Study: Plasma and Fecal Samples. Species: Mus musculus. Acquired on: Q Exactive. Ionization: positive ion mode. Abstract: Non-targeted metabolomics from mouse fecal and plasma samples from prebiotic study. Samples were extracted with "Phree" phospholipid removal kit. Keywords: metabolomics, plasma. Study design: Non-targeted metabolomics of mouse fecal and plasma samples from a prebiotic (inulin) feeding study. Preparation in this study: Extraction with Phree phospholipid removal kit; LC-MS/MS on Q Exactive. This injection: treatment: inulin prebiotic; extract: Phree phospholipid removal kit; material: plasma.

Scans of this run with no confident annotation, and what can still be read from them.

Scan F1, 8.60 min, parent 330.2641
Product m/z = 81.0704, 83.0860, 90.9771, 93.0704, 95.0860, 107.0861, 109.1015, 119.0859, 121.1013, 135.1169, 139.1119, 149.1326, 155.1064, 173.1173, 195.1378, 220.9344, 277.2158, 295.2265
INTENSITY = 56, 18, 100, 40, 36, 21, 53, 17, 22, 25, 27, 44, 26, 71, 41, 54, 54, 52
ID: Ion C18H36NO4+, likely [M+NH4]+ of C18H32O4; structure open.
Peak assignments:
295.2265 = C18H31O3+ loss of H2O + NH3
277.2158 = C18H29O2+ loss of 2 H2O + NH3
173.1173 = C9H17O3+
155.1064 = C9H15O2+
149.1326 = C11H17+
139.1119 = C9H15O+
135.1169 = C10H15+
121.1013 = C9H13+
119.0859 = C9H11+
109.1015 = C8H13+
107.0861 = C8H11+
95.0860 = C7H11+
93.0704 = C7H9+
83.0860 = C6H11+
81.0704 = C6H9+

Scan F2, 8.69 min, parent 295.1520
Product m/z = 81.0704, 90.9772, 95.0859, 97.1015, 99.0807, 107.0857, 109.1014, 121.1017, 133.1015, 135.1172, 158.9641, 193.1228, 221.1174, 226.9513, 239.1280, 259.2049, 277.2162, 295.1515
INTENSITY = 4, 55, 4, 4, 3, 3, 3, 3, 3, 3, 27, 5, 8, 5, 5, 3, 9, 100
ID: Low-mass fragments fit 135.1172 C10H15+, 133.1015 C10H13+, 107.0857 C8H11+, 99.0807 C6H11O+, 97.1015 C7H13+, 95.0859 C7H11+, 81.0704 C6H9+. No confident formula. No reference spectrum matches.

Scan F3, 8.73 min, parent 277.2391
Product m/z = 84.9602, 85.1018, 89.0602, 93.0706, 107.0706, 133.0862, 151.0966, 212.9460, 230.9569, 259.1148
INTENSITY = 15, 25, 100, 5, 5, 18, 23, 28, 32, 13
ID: Low-mass fragments fit 151.0966 C6H15O4+, 133.0862 C6H13O3+, 107.0706 C4H11O3+, 89.0602 C4H9O2+, 85.1018 C6H13+. Commonly read as 133.0862 (polyethylene glycol unit), 89.0602 (polyethylene glycol unit), though other structures fit. No confident formula. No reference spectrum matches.

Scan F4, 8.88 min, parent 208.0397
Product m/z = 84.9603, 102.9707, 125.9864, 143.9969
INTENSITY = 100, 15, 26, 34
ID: Reads as calcium adduct ion (CaC7H10N3O2+).

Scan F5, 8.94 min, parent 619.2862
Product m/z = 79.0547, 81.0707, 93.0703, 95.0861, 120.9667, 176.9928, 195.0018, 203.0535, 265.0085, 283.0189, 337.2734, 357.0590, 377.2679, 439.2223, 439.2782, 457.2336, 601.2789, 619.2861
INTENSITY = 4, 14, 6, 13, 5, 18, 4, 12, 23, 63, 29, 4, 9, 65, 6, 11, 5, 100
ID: Tentatively the lipid LPI 18:2 (C27H49O12P, [M+Na]+).
Peak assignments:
619.2861 = C27H49NaO12P+ (precursor)
457.2336 = C21H39NaO7P+
439.2223 = C21H37NaO6P+
377.2679 = C23H37O4+
357.0590 = C11H18O11P+
337.2734 = C21H37O3+
283.0189 = C6H13NaO9P+
265.0085 = C6H11NaO8P+
203.0535 = C6H12NaO6+
176.9928 = C3H7NaO5P+
95.0861 = C7H11+
93.0703 = C7H9+
81.0707 = C6H9+
79.0547 = C6H7+

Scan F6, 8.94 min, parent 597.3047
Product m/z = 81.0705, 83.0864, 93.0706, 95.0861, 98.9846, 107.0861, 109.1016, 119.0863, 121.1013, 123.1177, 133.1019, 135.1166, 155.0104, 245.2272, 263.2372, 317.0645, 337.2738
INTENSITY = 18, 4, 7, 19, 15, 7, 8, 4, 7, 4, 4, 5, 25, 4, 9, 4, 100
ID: Tentatively the lipid LPI 18:2 (C27H49O12P, [M+H]+).
Peak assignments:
337.2738 = C21H37O3+
317.0645 = C9H18O10P+
263.2372 = C18H31O+
245.2272 = C18H29+
155.0104 = C3H8O5P+
135.1166 = C10H15+
133.1019 = C10H13+
123.1177 = C9H15+
121.1013 = C9H13+
119.0863 = C9H11+
109.1016 = C8H13+
107.0861 = C8H11+
98.9846 = H4O4P+
95.0861 = C7H11+
93.0706 = C7H9+
83.0864 = C6H11+
81.0705 = C6H9+

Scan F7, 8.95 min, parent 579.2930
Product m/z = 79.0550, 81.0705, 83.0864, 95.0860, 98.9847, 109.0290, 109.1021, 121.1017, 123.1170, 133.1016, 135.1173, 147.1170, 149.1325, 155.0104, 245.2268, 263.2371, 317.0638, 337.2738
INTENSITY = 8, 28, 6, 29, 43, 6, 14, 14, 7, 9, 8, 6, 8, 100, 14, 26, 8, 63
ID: Best ion formula, uncertain: C27H48O11P+.
Peak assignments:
337.2738 = C21H37O3+
317.0638 = C9H18O10P+
263.2371 = C18H31O+
245.2268 = C18H29+
155.0104 = C3H8O5P+
149.1325 = C11H17+
147.1170 = C11H15+
135.1173 = C10H15+
133.1016 = C10H13+
123.1170 = C9H15+
121.1017 = C9H13+
109.1021 = C8H13+
109.0290 = C6H5O2+
98.9847 = H4O4P+
95.0860 = C7H11+
83.0864 = C6H11+
81.0705 = C6H9+
79.0550 = C6H7+

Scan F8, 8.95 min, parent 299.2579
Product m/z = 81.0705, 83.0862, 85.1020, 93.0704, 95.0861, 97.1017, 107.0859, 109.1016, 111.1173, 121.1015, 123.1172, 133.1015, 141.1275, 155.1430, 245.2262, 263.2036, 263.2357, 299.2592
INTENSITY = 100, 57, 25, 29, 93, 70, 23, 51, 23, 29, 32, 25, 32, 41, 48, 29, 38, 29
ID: Ion C18H35O3+, likely [M+H]+ of C18H34O3; structure open.
Structure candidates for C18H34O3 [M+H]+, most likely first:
FA 18:1+1O, CCCCCCCCC1OC1CCCCCCCC(=O)O: 0.16
10-Oxooctadecanoic acid, CCCCCCCCC(=O)CCCCCCCCC(=O)O: 0.05
12-Oxooctadecanoic acid, CCCCCCC(=O)CCCCCCCCCCC(=O)O: 0.04
not listed: 0.75
Peak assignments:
299.2592 = C18H35O3+ (precursor)
245.2262 = C18H29+ loss of 3 H2O
155.1430 = C10H19O+
141.1275 = C9H17O+
133.1015 = C10H13+
123.1172 = C9H15+
121.1015 = C9H13+
111.1173 = C8H15+
109.1016 = C8H13+
107.0859 = C8H11+
97.1017 = C7H13+
95.0861 = C7H11+
93.0704 = C7H9+
85.1020 = C6H13+
83.0862 = C6H11+
81.0705 = C6H9+

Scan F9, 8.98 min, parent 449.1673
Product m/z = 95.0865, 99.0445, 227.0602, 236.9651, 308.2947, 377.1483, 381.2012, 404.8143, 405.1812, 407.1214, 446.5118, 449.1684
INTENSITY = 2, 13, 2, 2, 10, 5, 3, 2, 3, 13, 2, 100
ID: Neutral losses: C3H6 to 407.1214. Low-mass fragments fit 99.0445 C5H7O2+. No confident formula. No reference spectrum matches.

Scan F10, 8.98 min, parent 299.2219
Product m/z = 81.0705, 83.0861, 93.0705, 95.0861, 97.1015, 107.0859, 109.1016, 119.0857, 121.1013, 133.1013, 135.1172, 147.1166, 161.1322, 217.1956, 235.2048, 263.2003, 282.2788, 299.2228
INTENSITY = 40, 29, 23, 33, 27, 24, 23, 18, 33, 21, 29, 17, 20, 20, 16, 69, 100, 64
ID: Composition C17H31O4+; not identified further.
Peak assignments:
299.2228 = C17H31O4+ (precursor)
263.2003 = C17H27O2+ loss of 2 H2O
217.1956 = C16H25+ loss of CH6O4
161.1322 = C12H17+
147.1166 = C11H15+
135.1172 = C10H15+
133.1013 = C10H13+
121.1013 = C9H13+
119.0857 = C9H11+
109.1016 = C8H13+
107.0859 = C8H11+
97.1015 = C7H13+
95.0861 = C7H11+
93.0705 = C7H9+
83.0861 = C6H11+
81.0705 = C6H9+

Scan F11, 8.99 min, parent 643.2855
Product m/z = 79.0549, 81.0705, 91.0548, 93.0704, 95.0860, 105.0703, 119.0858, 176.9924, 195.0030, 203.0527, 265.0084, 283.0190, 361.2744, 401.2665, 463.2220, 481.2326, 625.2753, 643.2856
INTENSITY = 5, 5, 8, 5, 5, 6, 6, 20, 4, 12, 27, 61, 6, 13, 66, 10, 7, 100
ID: Tentatively the lipid LPI 20:4 (C29H49O12P, [M+Na]+).
Peak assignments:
643.2856 = C29H49NaO12P+ (precursor)
625.2753 = C29H47NaO11P+ loss of H2O
481.2326 = C23H39NaO7P+
463.2220 = C23H37NaO6P+
361.2744 = C23H37O3+
283.0190 = C6H13NaO9P+
265.0084 = C6H11NaO8P+
203.0527 = C6H12NaO6+
195.0030 = C3H9NaO6P+
176.9924 = C3H7NaO5P+
119.0858 = C9H11+
105.0703 = C8H9+
95.0860 = C7H11+
93.0704 = C7H9+
91.0548 = C7H7+
81.0705 = C6H9+
79.0549 = C6H7+

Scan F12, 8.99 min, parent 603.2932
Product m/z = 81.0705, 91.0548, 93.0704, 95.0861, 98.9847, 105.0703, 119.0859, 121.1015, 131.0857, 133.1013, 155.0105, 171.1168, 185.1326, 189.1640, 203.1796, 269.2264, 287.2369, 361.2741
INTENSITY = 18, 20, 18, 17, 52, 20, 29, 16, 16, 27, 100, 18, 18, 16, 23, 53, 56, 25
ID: Best ion formula, uncertain: C29H48O11P+.
Peak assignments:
361.2741 = C23H37O3+
287.2369 = C20H31O+
269.2264 = C20H29+
203.1796 = C15H23+
189.1640 = C14H21+
185.1326 = C14H17+
171.1168 = C13H15+
155.0105 = C3H8O5P+
133.1013 = C10H13+
131.0857 = C10H11+
121.1015 = C9H13+
119.0859 = C9H11+
105.0703 = C8H9+
98.9847 = H4O4P+
95.0861 = C7H11+
93.0704 = C7H9+
91.0548 = C7H7+
81.0705 = C6H9+

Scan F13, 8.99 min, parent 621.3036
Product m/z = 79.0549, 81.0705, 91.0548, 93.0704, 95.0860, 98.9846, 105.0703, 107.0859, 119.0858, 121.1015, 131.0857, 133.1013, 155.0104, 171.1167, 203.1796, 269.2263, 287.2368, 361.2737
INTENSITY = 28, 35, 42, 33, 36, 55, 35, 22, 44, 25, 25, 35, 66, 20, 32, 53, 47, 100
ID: Tentatively the lipid LPI 20:4 (C29H49O12P, [M+H]+).
Peak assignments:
361.2737 = C23H37O3+
287.2368 = C20H31O+
269.2263 = C20H29+
203.1796 = C15H23+
171.1167 = C13H15+
155.0104 = C3H8O5P+
133.1013 = C10H13+
131.0857 = C10H11+
121.1015 = C9H13+
119.0858 = C9H11+
107.0859 = C8H11+
105.0703 = C8H9+
98.9846 = H4O4P+
95.0860 = C7H11+
93.0704 = C7H9+
91.0548 = C7H7+
81.0705 = C6H9+
79.0549 = C6H7+

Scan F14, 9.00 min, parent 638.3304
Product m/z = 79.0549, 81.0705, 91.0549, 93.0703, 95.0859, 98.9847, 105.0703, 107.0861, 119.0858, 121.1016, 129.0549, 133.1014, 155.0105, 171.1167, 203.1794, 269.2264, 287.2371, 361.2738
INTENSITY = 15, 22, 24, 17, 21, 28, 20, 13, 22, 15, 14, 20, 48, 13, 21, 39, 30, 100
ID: Tentatively the lipid LPI 20:4 (C29H49O12P, [M+NH4]+).
Peak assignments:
361.2738 = C23H37O3+
287.2371 = C20H31O+
269.2264 = C20H29+
203.1794 = C15H23+
171.1167 = C13H15+
155.0105 = C3H8O5P+
133.1014 = C10H13+
129.0549 = C6H9O3+
121.1016 = C9H13+
119.0858 = C9H11+
107.0861 = C8H11+
105.0703 = C8H9+
98.9847 = H4O4P+
95.0859 = C7H11+
93.0703 = C7H9+
91.0549 = C7H7+
81.0705 = C6H9+
79.0549 = C6H7+

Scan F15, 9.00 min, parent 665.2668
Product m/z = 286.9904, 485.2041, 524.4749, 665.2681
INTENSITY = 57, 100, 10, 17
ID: Neutral losses: C6H12O6 to 485.2041. Tentative formulas, best first: C30H41N4O13+ (score 0.10, explains 86%). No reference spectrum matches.

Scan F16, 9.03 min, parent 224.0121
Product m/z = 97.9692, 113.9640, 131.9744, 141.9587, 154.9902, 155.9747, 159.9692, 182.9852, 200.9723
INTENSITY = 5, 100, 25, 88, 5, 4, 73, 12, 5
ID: Reads as inorganic or metal-containing ion.

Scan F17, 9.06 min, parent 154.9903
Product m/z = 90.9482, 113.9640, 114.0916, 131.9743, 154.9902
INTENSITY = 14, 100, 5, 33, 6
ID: Reads as inorganic or metal-containing ion.

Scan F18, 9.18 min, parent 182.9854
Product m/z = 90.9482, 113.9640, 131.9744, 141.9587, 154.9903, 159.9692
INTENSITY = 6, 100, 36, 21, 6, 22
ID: Reads as inorganic or metal-containing ion.

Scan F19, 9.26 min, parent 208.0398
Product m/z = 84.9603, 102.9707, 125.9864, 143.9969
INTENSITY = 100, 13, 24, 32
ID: Reads as calcium adduct ion (CaC7H10N3O2+).

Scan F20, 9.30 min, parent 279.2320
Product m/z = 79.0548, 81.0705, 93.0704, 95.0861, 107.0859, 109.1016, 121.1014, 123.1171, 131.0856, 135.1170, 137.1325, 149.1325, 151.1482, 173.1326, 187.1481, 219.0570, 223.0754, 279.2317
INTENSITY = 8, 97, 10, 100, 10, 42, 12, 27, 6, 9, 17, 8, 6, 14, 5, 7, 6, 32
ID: Likely the lipid FA 18:3 (C18H30O2, [M+H]+).
Peak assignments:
279.2317 = C18H31O2+ (precursor)
151.1482 = C11H19+
149.1325 = C11H17+
137.1325 = C10H17+
135.1170 = C10H15+
131.0856 = C10H11+
123.1171 = C9H15+
121.1014 = C9H13+
109.1016 = C8H13+
107.0859 = C8H11+
95.0861 = C7H11+
93.0704 = C7H9+
81.0705 = C6H9+
79.0548 = C6H7+

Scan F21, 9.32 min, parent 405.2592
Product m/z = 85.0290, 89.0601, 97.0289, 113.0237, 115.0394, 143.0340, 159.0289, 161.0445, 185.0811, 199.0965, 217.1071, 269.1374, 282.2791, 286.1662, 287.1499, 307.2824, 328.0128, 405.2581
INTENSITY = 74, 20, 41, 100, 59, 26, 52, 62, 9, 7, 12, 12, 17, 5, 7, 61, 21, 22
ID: Neutral losses: H3PO4 to 307.2824. Low-mass fragments fit 161.0445 C6H9O5+, 159.0289 C6H7O5+, 143.0340 C6H7O4+, 115.0394 C5H7O3+, 113.0237 C5H5O3+, 97.0289 C5H5O2+, 89.0601 C4H9O2+. Commonly read as 89.0601 (polyethylene glycol unit), though other structures fit. No confident formula. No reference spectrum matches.

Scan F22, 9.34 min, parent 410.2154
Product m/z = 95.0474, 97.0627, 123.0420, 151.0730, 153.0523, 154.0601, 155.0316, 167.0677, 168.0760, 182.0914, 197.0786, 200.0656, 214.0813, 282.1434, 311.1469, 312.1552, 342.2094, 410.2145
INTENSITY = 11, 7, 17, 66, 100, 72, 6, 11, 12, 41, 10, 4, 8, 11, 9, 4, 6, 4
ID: Tentative formulas, best first: C19H33NNaO7+ (score 0.13, explains 90%). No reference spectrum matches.

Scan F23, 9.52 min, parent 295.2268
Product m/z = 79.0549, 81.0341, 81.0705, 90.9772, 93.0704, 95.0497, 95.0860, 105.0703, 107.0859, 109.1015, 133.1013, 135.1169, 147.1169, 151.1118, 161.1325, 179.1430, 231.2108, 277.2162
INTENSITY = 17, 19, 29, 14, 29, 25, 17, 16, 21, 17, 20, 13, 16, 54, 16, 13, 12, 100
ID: Ion C18H31O3+, likely [M+H]+ of C18H30O3; structure open.
Peak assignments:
277.2162 = C18H29O2+ loss of H2O
231.2108 = C17H27+ loss of CH2O2 + H2O
179.1430 = C12H19O+
161.1325 = C12H17+
151.1118 = C10H15O+
147.1169 = C11H15+
135.1169 = C10H15+
133.1013 = C10H13+
109.1015 = C8H13+
107.0859 = C8H11+
105.0703 = C8H9+
95.0860 = C7H11+
95.0497 = C6H7O+
93.0704 = C7H9+
81.0705 = C6H9+
81.0341 = C5H5O+
79.0549 = C6H7+

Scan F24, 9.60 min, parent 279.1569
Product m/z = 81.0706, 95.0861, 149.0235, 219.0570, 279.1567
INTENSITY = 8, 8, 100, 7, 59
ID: Best ion formula, uncertain: C14H24NaO4+.

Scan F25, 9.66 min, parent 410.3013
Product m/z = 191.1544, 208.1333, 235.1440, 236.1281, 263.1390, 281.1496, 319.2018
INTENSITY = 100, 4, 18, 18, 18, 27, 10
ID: Ion C22H40N3O4+, likely [M+NH4]+ of C22H36N2O4; structure open.
Peak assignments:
281.1496 = C14H21N2O4+
236.1281 = C13H18NO3+
235.1440 = C13H19N2O2+
208.1333 = C12H18NO2+
191.1544 = C12H19N2+
